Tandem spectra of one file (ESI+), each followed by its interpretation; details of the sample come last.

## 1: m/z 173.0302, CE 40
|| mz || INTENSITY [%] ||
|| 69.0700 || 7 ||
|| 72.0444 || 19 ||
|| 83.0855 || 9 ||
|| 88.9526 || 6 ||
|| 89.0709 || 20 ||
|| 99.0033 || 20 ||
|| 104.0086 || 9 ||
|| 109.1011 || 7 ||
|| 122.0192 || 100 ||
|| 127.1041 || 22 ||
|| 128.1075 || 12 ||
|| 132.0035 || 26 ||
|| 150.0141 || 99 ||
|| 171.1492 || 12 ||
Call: No annotation. RT 9.5 min.

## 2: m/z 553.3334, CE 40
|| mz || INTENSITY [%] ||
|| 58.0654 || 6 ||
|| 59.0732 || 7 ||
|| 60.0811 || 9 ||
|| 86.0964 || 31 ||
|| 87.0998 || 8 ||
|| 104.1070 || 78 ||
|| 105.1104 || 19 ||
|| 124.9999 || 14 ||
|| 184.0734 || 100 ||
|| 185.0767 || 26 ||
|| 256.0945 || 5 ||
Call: Low-mass fragments fit 104.1070 C5H14NO+, 86.0964 C5H12N+, 60.0811 C3H10N+, 58.0654 C3H8N+. RT 9.4 min.

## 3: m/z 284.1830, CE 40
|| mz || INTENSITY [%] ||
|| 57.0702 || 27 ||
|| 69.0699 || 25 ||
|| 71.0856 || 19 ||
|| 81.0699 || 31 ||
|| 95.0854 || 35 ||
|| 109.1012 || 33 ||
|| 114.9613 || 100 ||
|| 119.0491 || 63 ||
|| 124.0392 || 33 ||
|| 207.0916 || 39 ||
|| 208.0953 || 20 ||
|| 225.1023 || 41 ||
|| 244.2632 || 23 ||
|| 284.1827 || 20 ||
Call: Low-mass fragments fit 81.0699 C6H9+, 71.0856 C5H11+, 69.0699 C5H9+, 57.0702 C4H9+. RT 9.5 min.

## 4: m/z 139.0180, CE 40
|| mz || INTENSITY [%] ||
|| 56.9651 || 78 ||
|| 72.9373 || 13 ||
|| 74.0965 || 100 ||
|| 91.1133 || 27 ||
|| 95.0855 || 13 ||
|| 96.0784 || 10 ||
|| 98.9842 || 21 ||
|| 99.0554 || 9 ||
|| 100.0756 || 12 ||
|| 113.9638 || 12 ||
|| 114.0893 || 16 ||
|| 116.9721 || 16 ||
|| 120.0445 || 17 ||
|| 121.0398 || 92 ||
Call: Unassigned. RT 9.5 min.

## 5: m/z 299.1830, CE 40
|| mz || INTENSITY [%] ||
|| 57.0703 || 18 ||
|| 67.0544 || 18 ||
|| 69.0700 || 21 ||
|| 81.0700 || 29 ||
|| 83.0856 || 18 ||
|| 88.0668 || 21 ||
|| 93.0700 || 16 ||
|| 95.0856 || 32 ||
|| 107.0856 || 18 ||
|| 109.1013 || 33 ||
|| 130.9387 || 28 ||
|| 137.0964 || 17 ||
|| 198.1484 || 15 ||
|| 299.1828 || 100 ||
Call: Low-mass fragments fit 109.1013 C8H13+, 107.0856 C8H11+, 95.0856 C7H11+, 93.0700 C7H9+, 83.0856 C6H11+, 81.0700 C6H9+, 69.0700 C5H9+, 67.0544 C5H7+, 57.0703 C4H9+. RT 9.5 min.

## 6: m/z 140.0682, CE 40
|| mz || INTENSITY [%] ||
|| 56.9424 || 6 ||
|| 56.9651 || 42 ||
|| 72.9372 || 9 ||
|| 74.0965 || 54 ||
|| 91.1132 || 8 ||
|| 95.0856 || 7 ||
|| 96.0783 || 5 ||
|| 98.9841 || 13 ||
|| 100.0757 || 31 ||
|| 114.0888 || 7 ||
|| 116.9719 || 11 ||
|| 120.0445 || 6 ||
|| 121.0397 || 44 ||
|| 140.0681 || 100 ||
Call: The ion is C5H11NNaO2+. Another ion of the same compound would help confirm this. Some main peaks are unassigned, so the spectrum may be mixed. RT 9.4 min.

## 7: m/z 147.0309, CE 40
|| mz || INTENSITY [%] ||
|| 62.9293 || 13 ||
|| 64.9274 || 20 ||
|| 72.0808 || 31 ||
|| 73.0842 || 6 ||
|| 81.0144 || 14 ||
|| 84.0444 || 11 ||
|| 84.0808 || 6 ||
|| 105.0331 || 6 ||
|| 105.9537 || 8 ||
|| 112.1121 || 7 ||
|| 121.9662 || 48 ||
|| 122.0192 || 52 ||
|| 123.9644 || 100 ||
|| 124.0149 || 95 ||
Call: Likely inorganic or metal-containing ion. The spectrum may be mixed. RT 9.4 min.

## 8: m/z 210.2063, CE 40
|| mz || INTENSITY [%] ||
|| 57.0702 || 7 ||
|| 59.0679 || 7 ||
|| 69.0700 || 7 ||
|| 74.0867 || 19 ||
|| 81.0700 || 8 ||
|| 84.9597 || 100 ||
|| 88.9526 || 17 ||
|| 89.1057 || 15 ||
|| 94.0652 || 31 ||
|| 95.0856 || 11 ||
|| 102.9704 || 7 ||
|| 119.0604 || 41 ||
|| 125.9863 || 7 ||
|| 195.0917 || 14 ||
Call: No annotation. RT 9.5 min.

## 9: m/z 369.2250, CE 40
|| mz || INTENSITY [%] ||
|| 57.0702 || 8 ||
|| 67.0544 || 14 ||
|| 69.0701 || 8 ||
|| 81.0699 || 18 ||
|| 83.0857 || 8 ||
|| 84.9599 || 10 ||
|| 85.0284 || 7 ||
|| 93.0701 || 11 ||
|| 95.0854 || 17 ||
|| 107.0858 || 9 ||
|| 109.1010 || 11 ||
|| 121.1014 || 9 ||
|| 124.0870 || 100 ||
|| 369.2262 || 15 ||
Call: Low-mass fragments fit 124.0870 C6H10N3+, 121.1014 C9H13+, 109.1010 C8H13+, 107.0858 C8H11+, 95.0854 C7H11+, 93.0701 C7H9+, 85.0284 C4H5O2+, 83.0857 C6H11+, 81.0699 C6H9+, 69.0701 C5H9+, 67.0544 C5H7+, 57.0702 C4H9+. RT 9.5 min.

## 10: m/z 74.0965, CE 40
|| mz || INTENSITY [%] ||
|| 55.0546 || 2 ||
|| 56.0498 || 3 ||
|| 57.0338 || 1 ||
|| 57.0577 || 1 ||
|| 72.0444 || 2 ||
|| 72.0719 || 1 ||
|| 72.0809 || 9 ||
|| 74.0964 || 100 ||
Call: The ion is C4H12N+. The spectrum may be mixed. RT 9.5 min.

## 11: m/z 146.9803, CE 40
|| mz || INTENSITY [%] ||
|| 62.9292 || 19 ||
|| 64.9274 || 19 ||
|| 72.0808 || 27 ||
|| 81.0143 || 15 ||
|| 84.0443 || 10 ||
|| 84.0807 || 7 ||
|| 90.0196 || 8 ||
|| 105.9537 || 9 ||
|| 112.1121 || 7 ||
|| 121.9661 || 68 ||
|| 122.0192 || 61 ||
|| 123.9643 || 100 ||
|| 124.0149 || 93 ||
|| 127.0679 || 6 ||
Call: No annotation. The spectrum may be mixed. RT 9.5 min.

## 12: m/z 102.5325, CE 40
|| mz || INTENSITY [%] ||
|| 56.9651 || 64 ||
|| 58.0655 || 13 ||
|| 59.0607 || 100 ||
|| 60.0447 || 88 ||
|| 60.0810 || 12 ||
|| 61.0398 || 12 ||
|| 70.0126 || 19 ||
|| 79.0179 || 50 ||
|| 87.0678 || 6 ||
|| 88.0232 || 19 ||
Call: Not annotated. The spectrum may be mixed. RT 9.4 min.

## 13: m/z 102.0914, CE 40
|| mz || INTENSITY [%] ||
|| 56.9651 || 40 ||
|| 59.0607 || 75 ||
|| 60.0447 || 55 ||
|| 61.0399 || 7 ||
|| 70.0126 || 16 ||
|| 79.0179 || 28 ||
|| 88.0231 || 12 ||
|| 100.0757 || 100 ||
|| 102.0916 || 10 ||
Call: The ion is C5H12NO+. The spectrum may be mixed. RT 9.4 min.

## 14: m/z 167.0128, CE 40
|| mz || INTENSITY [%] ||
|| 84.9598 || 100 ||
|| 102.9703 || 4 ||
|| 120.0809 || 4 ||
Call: Probably not a sample metabolite as such: calcium adduct ion, CaC5H7N2O2+. RT 9.4 min.

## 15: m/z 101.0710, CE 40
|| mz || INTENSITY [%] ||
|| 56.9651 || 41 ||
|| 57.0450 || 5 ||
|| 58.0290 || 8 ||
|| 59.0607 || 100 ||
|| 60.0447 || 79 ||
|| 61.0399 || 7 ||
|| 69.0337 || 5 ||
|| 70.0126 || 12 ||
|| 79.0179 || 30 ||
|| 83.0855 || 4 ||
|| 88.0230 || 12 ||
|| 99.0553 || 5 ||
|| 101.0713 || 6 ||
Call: Best ion formula, uncertain: C4H9N2O+. RT 9.4 min.
Annotated peaks: m/z 57.0450 C2H5N2+ (loss of C2H4O); m/z 58.0290 C2H4NO+ (loss of C2H5N); m/z 59.0607 C2H7N2+ (loss of C2H2O); m/z 60.0447 C2H6NO+ (loss of C2H3N); m/z 101.0713 precursor

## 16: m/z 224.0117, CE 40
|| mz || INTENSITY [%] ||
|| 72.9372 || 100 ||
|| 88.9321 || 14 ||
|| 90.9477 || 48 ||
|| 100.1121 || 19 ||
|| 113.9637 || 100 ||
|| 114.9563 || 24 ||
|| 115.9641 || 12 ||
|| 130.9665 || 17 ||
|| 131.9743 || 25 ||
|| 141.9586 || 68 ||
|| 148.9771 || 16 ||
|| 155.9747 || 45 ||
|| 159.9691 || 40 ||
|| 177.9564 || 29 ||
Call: Likely inorganic or metal-containing ion. RT 9.4 min.

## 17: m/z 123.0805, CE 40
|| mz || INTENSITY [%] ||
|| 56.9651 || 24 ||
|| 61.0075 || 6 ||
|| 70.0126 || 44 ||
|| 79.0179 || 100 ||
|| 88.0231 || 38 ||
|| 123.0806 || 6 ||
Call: Ion C8H11O+, likely [M+H]+ of C8H10O; structure open. Some main peaks are unassigned, so the spectrum may be mixed. The spectrum may be mixed. RT 9.4 min.

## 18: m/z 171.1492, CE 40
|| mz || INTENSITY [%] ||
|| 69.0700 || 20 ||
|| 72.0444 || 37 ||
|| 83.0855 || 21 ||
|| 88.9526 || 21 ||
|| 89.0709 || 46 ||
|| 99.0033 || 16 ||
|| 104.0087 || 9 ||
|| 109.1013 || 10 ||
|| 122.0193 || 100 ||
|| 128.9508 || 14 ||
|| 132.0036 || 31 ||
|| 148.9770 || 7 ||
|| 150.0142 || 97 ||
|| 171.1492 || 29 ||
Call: Best ion formula, uncertain: C9H19N2O+. Some main peaks are unassigned, so the spectrum may be mixed. RT 9.4 min.

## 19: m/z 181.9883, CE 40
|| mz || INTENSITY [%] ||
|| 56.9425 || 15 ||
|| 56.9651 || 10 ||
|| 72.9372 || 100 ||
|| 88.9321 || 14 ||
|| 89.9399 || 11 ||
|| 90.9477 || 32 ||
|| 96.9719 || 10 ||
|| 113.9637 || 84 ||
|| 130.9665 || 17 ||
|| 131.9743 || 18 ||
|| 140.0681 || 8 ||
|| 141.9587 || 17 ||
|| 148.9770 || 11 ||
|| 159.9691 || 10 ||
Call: Likely inorganic or metal-containing ion. RT 9.5 min.

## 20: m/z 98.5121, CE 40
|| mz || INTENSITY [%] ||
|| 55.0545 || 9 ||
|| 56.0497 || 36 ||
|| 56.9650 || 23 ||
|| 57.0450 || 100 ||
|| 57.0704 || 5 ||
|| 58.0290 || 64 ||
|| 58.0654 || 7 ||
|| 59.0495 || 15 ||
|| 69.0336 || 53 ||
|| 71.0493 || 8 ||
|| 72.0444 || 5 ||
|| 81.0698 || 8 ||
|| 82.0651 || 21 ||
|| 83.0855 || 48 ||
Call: No confident match or formula. RT 9.4 min.

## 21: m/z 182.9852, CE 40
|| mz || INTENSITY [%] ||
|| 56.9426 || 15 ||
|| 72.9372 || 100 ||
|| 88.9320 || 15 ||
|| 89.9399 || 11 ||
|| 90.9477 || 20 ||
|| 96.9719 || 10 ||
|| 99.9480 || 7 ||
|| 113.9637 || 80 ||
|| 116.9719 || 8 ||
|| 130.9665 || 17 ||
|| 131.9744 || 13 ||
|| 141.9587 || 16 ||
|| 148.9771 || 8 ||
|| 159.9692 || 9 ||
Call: Likely inorganic or metal-containing ion. RT 9.4 min.

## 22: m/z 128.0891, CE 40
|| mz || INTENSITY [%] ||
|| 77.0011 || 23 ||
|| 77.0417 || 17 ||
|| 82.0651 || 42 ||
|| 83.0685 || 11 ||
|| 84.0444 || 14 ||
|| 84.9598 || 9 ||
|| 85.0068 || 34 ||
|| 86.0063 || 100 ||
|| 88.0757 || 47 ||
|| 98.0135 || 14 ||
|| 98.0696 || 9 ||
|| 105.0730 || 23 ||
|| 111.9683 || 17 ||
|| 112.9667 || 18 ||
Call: No confident match or formula. The spectrum may be mixed. RT 9.5 min.

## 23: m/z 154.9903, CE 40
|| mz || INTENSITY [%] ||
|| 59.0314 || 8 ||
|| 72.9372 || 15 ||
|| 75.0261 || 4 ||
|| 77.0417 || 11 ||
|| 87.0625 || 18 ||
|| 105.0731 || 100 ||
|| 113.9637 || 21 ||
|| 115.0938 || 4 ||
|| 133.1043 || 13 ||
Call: Probably not a sample metabolite as such: iron adduct ion, FeC4H7N2O+. RT 9.5 min.

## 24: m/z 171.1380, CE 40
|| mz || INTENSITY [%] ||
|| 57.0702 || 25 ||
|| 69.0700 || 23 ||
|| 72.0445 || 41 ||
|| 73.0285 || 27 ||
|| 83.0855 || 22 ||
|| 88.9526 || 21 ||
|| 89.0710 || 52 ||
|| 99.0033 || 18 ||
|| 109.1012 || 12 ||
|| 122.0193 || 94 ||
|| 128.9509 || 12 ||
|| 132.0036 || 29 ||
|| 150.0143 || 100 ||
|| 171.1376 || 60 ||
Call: Ion C10H19O2+, likely [M+H]+ of C10H18O2; structure open. Some main peaks are unassigned, so the spectrum may be mixed. The spectrum may be mixed. RT 9.5 min.

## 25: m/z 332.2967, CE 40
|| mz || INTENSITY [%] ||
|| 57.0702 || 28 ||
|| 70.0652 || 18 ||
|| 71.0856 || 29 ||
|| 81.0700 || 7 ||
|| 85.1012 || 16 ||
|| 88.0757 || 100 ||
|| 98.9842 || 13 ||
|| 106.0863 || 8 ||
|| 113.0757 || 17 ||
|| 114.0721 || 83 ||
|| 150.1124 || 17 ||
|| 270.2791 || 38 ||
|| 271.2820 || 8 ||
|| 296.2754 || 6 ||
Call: Low-mass fragments fit 106.0863 C4H12NO2+, 88.0757 C4H10NO+, 85.1012 C6H13+, 81.0700 C6H9+, 71.0856 C5H11+, 70.0652 C4H8N+, 57.0702 C4H9+. RT 9.4 min.

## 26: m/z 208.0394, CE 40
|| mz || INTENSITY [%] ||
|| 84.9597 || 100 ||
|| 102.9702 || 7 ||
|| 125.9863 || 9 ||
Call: Likely inorganic or metal-containing ion. RT 9.4 min.

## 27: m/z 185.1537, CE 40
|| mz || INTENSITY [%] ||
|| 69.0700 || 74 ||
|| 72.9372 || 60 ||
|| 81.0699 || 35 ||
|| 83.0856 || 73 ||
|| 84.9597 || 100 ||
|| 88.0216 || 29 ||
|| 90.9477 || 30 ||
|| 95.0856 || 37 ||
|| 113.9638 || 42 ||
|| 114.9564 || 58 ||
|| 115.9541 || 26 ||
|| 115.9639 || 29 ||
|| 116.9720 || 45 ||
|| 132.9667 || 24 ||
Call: Ion C11H21O2+, likely [M+H]+ of C11H20O2; structure open. Some main peaks are unassigned, so the spectrum may be mixed. The spectrum may be mixed. RT 9.4 min.

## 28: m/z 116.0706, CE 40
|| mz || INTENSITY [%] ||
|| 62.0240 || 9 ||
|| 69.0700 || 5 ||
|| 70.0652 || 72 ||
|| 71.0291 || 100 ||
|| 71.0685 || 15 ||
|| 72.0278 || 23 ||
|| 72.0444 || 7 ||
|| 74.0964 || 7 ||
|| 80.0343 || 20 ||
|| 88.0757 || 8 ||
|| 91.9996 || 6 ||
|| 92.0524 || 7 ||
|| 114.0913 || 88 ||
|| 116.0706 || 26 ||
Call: Precursor loses CH2O2 to 70.0652. Low-mass fragments fit 88.0757 C4H10NO+, 72.0444 C3H6NO+, 70.0652 C4H8N+, 69.0700 C5H9+. RT 9.5 min.

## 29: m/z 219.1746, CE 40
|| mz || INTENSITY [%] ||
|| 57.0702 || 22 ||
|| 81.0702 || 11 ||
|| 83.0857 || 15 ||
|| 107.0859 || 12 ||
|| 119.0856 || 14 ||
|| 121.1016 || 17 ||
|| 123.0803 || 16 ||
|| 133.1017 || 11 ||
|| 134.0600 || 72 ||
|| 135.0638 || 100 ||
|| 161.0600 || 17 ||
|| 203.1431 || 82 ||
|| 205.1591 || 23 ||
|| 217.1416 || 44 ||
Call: Best ion formula, uncertain: C15H23O+. The spectrum may be mixed. RT 9.4 min.

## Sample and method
Source: Caenorhabditis elegans
Sample: treatment: heat shock; method: positive mode; extract: Unfractionated
Title: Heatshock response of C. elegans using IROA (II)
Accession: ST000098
